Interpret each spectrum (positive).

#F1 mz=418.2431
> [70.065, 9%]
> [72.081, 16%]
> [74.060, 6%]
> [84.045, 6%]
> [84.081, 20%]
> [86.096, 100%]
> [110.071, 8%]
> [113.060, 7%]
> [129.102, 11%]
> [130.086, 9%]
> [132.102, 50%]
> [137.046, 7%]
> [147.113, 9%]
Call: Tentative composition C20H36NO8+. Estimated probability 0.57. Elutes at 0.5 min.
Peak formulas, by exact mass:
70.065 = C4H8N+
72.081 = C4H10N+
74.060 = C3H8NO+
84.045 = C4H6NO+
84.081 = C5H10N+
86.096 = C5H12N+
113.060 = C6H9O2+
130.086 = C6H12NO2+
132.102 = C6H14NO2+

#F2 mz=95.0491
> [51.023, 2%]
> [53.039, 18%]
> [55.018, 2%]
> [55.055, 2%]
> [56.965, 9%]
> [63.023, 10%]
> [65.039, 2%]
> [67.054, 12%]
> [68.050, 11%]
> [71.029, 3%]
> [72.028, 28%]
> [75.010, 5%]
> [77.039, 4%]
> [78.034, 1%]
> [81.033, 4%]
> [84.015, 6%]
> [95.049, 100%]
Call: Ion formula C6H7O+; adduct and structure open. A better scan would help confirm this. Elutes at 0.4 min.

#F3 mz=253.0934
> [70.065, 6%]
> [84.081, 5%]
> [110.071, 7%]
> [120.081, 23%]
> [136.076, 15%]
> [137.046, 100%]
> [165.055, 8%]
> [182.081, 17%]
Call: Likely Deoxyinosine, O=c1[nH]cnc2c1ncn2C1CC(O)C(CO)O1 (C10H12N4O4, [M+H]+). Estimated probability 0.75. Elutes at 0.5 min.
Candidates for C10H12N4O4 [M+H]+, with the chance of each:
Deoxyinosine, O=c1[nH]cnc2c1ncn2C1CC(O)C(CO)O1 75%
none of these 25%
Peak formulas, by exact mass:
70.065 = C4H8N+
84.081 = C5H10N+
110.071 = C5H8N3+
120.081 = C8H10N+
136.076 = C8H10NO+
137.046 = C5H5N4O+
182.081 = C9H12NO3+ loss of CHN3O

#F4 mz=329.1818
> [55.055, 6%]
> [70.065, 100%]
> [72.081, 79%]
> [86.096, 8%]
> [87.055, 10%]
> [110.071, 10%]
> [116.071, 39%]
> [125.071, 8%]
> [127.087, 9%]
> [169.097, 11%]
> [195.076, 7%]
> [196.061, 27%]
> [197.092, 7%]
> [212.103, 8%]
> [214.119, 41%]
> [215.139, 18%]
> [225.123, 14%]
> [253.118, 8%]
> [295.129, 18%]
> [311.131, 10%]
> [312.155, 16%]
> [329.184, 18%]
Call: Tentatively Val-Asn-Pro, CC(C)C(N)C(=O)NC(CC(N)=O)C(=O)N1CCCC1C(=O)O or a related isomer (C14H24N4O5, [M+H]+). Estimated probability 0.66. Elutes at 0.6 min.
Candidates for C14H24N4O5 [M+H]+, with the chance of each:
Val-Asn-Pro, CC(C)C(N)C(=O)NC(CC(N)=O)C(=O)N1CCCC1C(=O)O 66%
none of these 34%
Peak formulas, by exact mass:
55.055 = C4H7+
70.065 = C4H8N+
72.081 = C4H10N+
86.096 = C5H12N+
87.055 = C3H7N2O+
110.071 = C5H8N3+
116.071 = C5H10NO2+
125.071 = C6H9N2O+
127.087 = C6H11N2O+
169.097 = C8H13N2O2+
195.076 = C9H11N2O3+
196.061 = C9H10NO4+
197.092 = C9H13N2O3+
212.103 = C9H14N3O3+
214.119 = C9H16N3O3+
215.139 = C10H19N2O3+
225.123 = C11H17N2O3+
253.118 = C12H17N2O4+ loss of C2H8N2O
312.155 = C14H22N3O5+ loss of NH3
329.184 = precursor

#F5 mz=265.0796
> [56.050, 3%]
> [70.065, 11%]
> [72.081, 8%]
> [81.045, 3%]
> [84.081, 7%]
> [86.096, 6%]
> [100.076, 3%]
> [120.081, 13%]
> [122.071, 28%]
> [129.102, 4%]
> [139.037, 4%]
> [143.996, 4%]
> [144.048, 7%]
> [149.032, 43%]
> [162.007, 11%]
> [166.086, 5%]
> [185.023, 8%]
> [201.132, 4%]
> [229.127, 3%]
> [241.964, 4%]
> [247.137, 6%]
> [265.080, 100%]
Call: Tentatively Thymidine, Cc1cn(C2CC(O)C(CO)O2)c(=O)[nH]c1=O or a related isomer (C10H14N2O5, [M+Na]+). Estimated probability 0.64. Elutes at 0.5 min.
Candidates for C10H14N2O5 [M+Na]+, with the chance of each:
Thymidine, Cc1cn(C2CC(O)C(CO)O2)c(=O)[nH]c1=O 31%
Cc1cn(C2OCC(O)C2CO)c(=O)nc1O 7%
5-Methyl-3-deoxyuridine, Cc1cn(C2OC(CO)CC2O)c(=O)[nH]c1=O 3%
none of these 59%
Peak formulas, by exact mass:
56.050 = C3H6N+
70.065 = C4H8N+
72.081 = C4H10N+
81.045 = C4H5N2+
84.081 = C5H10N+
86.096 = C5H12N+
100.076 = C5H10NO+
120.081 = C8H10N+
129.102 = C6H13N2O+
139.037 = C5H8NaO3+
149.032 = C5H6N2NaO2+
166.086 = C9H12NO2+ loss of CH2NNaO3
265.080 = precursor

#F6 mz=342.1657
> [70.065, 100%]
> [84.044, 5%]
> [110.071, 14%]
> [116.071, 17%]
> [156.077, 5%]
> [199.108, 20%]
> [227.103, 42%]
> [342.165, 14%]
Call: Likely Pro-Glu-Pro, O=C(O)CCC(NC(=O)C1CCCN1)C(=O)N1CCCC1C(=O)O or a close isomer (C15H23N3O6, [M+H]+). Estimated probability 0.73. Elutes at 0.5 min.
Candidates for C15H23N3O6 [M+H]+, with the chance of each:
Pro-Glu-Pro, O=C(O)CCC(NC(=O)C1CCCN1)C(=O)N1CCCC1C(=O)O 73%
none of these 27%
Peak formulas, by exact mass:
70.065 = C4H8N+
84.044 = C4H6NO+
110.071 = C5H8N3+
116.071 = C5H10NO2+
156.077 = C6H10N3O2+
199.108 = C9H15N2O3+
227.103 = C10H15N2O4+
342.165 = precursor

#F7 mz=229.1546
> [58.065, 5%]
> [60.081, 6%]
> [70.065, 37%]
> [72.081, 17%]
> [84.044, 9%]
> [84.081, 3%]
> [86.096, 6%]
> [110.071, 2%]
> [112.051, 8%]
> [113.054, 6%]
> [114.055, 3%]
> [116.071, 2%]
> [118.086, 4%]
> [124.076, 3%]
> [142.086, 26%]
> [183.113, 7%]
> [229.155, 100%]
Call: Tentatively Tmap, CC(C(=O)N1CCCC1C(=O)[O-])[N+](C)(C)C (C11H21N2O3, [M]+). Likely class: Carboxylic acids and derivatives. Estimated probability 0.69. Elutes at 0.4 min.
Candidates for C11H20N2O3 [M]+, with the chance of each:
Tmap, CC(C(=O)N1CCCC1C(=O)[O-])[N+](C)(C)C 69%
none of these 31%
Peak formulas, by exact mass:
58.065 = C3H8N+
60.081 = C3H10N+
70.065 = C4H8N+
72.081 = C4H10N+
84.044 = C4H6NO+
84.081 = C5H10N+
86.096 = C5H12N+
114.055 = C5H8NO2+
116.071 = C5H10NO2+
118.086 = C5H12NO2+
124.076 = C7H10NO+
142.086 = C7H12NO2+ loss of C4H9NO
183.113 = C9H15N2O2+ loss of C2H6O
229.155 = precursor

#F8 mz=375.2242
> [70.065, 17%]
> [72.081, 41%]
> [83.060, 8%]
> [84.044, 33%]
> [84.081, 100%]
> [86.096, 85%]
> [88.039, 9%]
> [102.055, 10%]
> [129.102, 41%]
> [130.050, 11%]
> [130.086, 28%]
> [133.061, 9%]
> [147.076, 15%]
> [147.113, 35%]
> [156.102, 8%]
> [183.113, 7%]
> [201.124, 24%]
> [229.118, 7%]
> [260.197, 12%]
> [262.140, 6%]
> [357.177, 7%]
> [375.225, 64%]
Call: C16H31N4O6+; most likely C16H30N4O6 as [M+H]+. No structure assigned. Estimated probability 0.89. Elutes at 0.5 min.
Candidates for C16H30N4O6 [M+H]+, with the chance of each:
aspartylleucyllysine, CC(C)CC(NC(=O)C(N)CC(=O)O)C(=O)NC(CCCCN)C(=O)O 27%
aspartylisoleucyllysine, CCC(C)C(NC(=O)C(N)CC(=O)O)C(=O)NC(CCCCN)C(=O)O 6%
leucylaspartyllysine, CC(C)CC(N)C(=O)NC(CC(=O)O)C(=O)NC(CCCCN)C(=O)O 4%
none of these 63%
Peak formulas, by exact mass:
70.065 = C4H8N+
72.081 = C4H10N+
83.060 = C4H7N2+
84.044 = C4H6NO+
84.081 = C5H10N+
86.096 = C5H12N+
88.039 = C3H6NO2+
102.055 = C4H8NO2+
129.102 = C6H13N2O+
130.050 = C5H8NO3+
130.086 = C6H12NO2+
133.061 = C4H9N2O3+
147.076 = C5H11N2O3+
147.113 = C6H15N2O2+
156.102 = C8H14NO2+
183.113 = C9H15N2O2+
201.124 = C9H17N2O3+
229.118 = C10H17N2O4+
260.197 = C12H26N3O3+
262.140 = C10H20N3O5+
375.225 = precursor

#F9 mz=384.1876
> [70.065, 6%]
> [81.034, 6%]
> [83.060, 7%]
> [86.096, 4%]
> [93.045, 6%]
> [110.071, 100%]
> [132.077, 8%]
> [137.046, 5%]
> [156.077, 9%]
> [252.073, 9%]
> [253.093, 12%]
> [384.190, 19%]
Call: Tentatively CC(C)CC(NC(=O)C(Cc1cnc[nH]1)NC(=O)C(N)CC(=O)O)C(=O)O or a related isomer (C16H25N5O6, [M+H]+). Estimated probability 0.51. Elutes at 0.5 min.
Peak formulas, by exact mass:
70.065 = C4H8N+
81.034 = C5H5O+
83.060 = C4H7N2+
86.096 = C5H12N+
93.045 = C5H5N2+
110.071 = C5H8N3+
132.077 = C4H10N3O2+
137.046 = C5H5N4O+
156.077 = C6H10N3O2+
252.073 = C9H10N5O4+
253.093 = C10H13N4O4+
384.190 = precursor

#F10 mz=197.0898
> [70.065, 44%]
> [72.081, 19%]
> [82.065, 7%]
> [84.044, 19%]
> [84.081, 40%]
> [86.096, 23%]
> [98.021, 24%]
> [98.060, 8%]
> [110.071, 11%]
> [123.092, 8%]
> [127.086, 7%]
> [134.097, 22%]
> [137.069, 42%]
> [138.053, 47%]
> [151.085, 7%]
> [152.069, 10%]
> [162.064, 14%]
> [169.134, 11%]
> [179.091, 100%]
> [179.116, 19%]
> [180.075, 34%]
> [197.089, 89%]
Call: Tentative composition C7H14N2NaO3+. Likely class: Carboxylic acids and derivatives. Estimated probability 0.69. Elutes at 0.4 min.
Peak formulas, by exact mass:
70.065 = C4H8N+
72.081 = C4H10N+
82.065 = C5H8N+
84.044 = C4H6NO+
84.081 = C5H10N+
86.096 = C5H12N+
98.021 = C2H5NNaO2+ loss of C5H9NO
98.060 = C5H8NO+ loss of C2H6NNaO2
123.092 = C7H11N2+ loss of H3NaO3
127.086 = C6H11N2O+ loss of CH3NaO2
137.069 = C5H10N2NaO+ loss of C2H4O2
138.053 = C5H9NNaO2+ loss of C2H5NO
152.069 = C6H11NNaO2+ loss of CH3NO
197.089 = precursor

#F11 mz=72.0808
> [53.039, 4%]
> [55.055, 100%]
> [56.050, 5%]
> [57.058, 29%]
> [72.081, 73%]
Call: Ion formula C4H10N+; adduct and structure open. Possibly formed in the source. Estimated probability 1.00. Elutes at 0.5 min.
Peak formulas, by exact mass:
55.055 = C4H7+ loss of NH3
56.050 = C3H6N+ loss of CH4
72.081 = precursor

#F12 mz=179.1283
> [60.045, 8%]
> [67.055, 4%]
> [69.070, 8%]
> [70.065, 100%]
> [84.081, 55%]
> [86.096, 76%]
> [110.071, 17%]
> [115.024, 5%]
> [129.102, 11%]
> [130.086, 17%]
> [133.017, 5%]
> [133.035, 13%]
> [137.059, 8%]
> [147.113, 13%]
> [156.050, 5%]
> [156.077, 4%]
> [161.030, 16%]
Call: Tentative composition C9H15N4+. The call may need more than this one scan. Estimated probability 0.72. Elutes at 0.5 min.
Peak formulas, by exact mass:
67.055 = C5H7+
69.070 = C5H9+
70.065 = C4H8N+
84.081 = C5H10N+ loss of C4H5N3
86.096 = C5H12N+ loss of C4H3N3
110.071 = C5H8N3+ loss of C4H7N

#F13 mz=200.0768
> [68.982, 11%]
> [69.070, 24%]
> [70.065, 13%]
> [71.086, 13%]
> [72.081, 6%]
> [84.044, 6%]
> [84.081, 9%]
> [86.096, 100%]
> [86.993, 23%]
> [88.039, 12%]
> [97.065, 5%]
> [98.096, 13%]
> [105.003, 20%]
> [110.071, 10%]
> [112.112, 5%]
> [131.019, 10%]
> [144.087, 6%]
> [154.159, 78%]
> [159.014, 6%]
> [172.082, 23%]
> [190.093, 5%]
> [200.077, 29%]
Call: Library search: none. Formula: undetermined. Mass differences fit CO to 172.082. Elutes at 0.5 min.

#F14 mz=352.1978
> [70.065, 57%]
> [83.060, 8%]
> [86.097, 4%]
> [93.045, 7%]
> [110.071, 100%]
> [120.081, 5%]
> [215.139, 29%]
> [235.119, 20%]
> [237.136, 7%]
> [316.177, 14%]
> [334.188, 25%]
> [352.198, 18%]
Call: Tentatively CC(C)C(NC(=O)C1CCCN1C(=O)C(N)Cc1cnc[nH]1)C(=O)O or a related isomer (C16H25N5O4, [M+H]+). Estimated probability 0.51. Elutes at 0.4 min.
Candidates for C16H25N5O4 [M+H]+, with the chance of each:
CC(C)C(NC(=O)C1CCCN1C(=O)C(N)Cc1cnc[nH]1)C(=O)O 35%
CC(C)C(NC(=O)C(Cc1cnc[nH]1)NC(=O)C1CCCN1)C(=O)O 8%
none of these 57%
Peak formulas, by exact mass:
70.065 = C4H8N+
83.060 = C4H7N2+
86.097 = C5H12N+
93.045 = C5H5N2+
110.071 = C5H8N3+
120.081 = C8H10N+
215.139 = C10H19N2O3+
235.119 = C11H15N4O2+
316.177 = C16H22N5O2+ loss of 2 H2O
334.188 = C16H24N5O3+ loss of H2O
352.198 = precursor

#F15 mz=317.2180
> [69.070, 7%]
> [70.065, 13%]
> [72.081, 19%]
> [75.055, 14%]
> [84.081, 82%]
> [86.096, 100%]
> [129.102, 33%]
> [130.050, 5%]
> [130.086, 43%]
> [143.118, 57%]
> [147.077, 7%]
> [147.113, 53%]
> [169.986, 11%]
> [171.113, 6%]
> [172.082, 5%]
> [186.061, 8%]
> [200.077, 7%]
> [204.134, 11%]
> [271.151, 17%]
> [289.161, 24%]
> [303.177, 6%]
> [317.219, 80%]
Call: Tentatively glycylisoleucyllysine, CCC(C)C(NC(=O)CN)C(=O)NC(CCCCN)C(=O)O or a related isomer (C14H28N4O4, [M+H]+). Estimated probability 0.51. Elutes at 0.3 min.
Candidates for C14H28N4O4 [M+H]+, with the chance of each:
glycylisoleucyllysine, CCC(C)C(NC(=O)CN)C(=O)NC(CCCCN)C(=O)O 9%
glycylleucyllysine, CC(C)CC(NC(=O)CN)C(=O)NC(CCCCN)C(=O)O 4%
none of these 87%
Peak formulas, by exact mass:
69.070 = C5H9+
70.065 = C4H8N+
72.081 = C4H10N+
75.055 = C2H7N2O+
84.081 = C5H10N+
86.096 = C5H12N+
129.102 = C6H13N2O+
130.050 = C5H8NO3+
130.086 = C6H12NO2+
143.118 = C7H15N2O+
147.077 = C5H11N2O3+
147.113 = C6H15N2O2+
171.113 = C8H15N2O2+
204.134 = C8H18N3O3+
317.219 = precursor

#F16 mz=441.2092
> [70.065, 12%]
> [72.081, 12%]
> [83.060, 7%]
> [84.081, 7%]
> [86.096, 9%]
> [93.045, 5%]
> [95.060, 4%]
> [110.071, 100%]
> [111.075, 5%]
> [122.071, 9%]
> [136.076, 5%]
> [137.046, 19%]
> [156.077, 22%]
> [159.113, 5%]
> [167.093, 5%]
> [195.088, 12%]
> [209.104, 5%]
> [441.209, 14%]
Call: C18H29N6O7+; most likely C18H28N6O7 as [M+H]+. No structure assigned. A better scan would help confirm this. Estimated probability 0.81. Elutes at 0.5 min.
Candidates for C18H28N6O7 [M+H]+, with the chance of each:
CC(C)CC(NC(=O)C(Cc1cnc[nH]1)NC(=O)CN)C(=O)NC(CC(=O)O)C(=O)O (in silico) 6%
CCC(C)C(NC(=O)C(Cc1cnc[nH]1)NC(=O)CN)C(=O)NC(CC(=O)O)C(=O)O (in silico) 4%
none of these 90%
Peak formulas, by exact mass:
70.065 = C4H8N+
72.081 = C4H10N+
83.060 = C4H7N2+
84.081 = C5H10N+
86.096 = C5H12N+
93.045 = C5H5N2+
95.060 = C5H7N2+
110.071 = C5H8N3+
122.071 = C6H8N3+
136.076 = C8H10NO+
137.046 = C5H5N4O+
156.077 = C6H10N3O2+
159.113 = C7H15N2O2+
167.093 = C7H11N4O+
195.088 = C8H11N4O2+
209.104 = C9H13N4O2+
441.209 = precursor

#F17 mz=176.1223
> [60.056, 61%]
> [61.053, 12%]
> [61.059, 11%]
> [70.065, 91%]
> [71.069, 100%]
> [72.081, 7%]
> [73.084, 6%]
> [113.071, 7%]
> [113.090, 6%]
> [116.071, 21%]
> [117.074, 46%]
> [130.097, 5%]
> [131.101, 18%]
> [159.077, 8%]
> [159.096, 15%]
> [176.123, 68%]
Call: Ion formula C6H15N4O2+; adduct and structure open. What was isolated is the M+1 isotope of that ion. Elutes at 0.6 min.

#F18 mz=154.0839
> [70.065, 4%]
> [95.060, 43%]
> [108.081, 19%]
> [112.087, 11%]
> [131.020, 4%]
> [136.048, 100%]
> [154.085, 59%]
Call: Ion formula C6H13NNaO2+; adduct and structure open. This ion alone may not settle the call. Elutes at 0.4 min.

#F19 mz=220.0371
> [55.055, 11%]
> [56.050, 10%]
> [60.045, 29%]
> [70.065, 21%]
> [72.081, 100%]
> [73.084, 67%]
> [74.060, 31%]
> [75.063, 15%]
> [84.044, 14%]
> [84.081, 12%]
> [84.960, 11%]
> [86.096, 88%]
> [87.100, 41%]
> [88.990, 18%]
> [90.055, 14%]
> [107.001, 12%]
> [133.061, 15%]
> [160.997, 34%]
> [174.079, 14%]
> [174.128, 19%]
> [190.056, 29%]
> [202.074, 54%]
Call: Tentative composition C9H11KNO3+. A better scan would help confirm this. Much of the strong signal is not assigned to this ion. Elutes at 0.4 min.

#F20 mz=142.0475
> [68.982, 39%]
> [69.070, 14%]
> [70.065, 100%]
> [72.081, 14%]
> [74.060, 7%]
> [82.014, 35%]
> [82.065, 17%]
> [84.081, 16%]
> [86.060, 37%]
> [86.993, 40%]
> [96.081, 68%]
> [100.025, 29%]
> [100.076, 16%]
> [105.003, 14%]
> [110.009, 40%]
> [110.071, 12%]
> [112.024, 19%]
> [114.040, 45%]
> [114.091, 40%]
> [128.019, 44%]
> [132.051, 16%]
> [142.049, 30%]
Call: Tentative composition C4H9NNaO3+. Elutes at 0.4 min.

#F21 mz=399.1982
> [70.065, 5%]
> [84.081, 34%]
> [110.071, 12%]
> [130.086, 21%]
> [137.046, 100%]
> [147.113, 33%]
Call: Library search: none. Ranked ion formulas (unconfirmed): C16H27N6O6+ 0.21. Small ions: 147.113 C6H15N2O2+, 137.046 C5H5N4O+, 130.086 C6H12NO2+, 110.071 C5H8N3+, 84.081 C5H10N+, 70.065 C4H8N+. Possible markers: 84.081 (lysine or pipecolate immonium). Elutes at 0.4 min.

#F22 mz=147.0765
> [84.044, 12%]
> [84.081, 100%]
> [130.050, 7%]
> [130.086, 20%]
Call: Ion formula C5H11N2O3+; adduct and structure open. Elutes at 0.5 min.

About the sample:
Organism: Mus musculus
Acquired on: Q Exactive
Treatment: Trypanosoma cruzi infection
Material: small intestine contents
Time: 89 days post infection
Method: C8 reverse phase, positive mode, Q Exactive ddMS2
Data set: Mice GIMap Small-Intestine Positive
Repository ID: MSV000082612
